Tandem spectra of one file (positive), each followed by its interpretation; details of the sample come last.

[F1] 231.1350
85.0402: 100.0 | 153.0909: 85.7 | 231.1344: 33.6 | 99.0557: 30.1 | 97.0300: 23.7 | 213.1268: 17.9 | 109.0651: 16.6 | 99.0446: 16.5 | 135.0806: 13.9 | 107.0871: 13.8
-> Tentative composition C15H19O2+. Elutes at 31 s.

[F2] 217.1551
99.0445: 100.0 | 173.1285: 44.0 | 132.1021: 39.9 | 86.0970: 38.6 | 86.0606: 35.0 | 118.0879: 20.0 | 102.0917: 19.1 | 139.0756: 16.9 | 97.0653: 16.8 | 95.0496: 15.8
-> By mass alone: 173.1285 C8H17N2O2+, 132.1021 C6H14NO2+, 102.0917 C5H12NO+, 99.0445 C5H7O2+, 97.0653 C6H9O+, 95.0496 C6H7O+, 86.0970 C5H12N+, 86.0606 C4H8NO+. Commonly read as 86.0970 (leucine or isoleucine immonium), though other structures fit. Formula candidates: C10H21N2O3+ 0.66. The first would be C10H20N2O3 as [M+H]+. Elutes at 32 s.

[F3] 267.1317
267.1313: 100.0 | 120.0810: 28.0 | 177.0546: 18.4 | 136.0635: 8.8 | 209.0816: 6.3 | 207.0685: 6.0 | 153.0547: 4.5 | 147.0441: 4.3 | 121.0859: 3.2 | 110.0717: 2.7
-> Unknown. Elutes at 34 s.

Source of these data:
Organism: Homo sapiens
Instrument: Q Exactive
Preparation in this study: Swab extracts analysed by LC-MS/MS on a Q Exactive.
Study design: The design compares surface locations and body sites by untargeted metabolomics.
This injection: area: right; material: skin swab
Dataset: MS Human habitat Group 3
Keywords: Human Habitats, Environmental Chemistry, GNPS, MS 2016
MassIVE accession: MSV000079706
